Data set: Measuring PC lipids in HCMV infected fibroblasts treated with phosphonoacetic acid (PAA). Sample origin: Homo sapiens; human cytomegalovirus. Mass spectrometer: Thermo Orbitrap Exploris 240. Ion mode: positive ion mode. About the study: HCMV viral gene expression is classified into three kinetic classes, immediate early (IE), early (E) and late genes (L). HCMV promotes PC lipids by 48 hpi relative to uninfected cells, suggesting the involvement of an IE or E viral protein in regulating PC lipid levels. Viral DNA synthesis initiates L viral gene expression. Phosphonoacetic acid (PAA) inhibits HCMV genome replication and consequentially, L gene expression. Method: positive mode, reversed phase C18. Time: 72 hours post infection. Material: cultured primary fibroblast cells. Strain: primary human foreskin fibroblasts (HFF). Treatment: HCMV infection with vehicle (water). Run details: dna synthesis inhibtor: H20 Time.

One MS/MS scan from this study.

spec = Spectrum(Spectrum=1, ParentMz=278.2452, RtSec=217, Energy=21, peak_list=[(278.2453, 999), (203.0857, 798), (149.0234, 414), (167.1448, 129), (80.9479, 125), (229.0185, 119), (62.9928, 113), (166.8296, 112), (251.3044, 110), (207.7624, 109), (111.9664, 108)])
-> Tentative composition C16H33NNaO+. Another ion of the same compound would help confirm this.
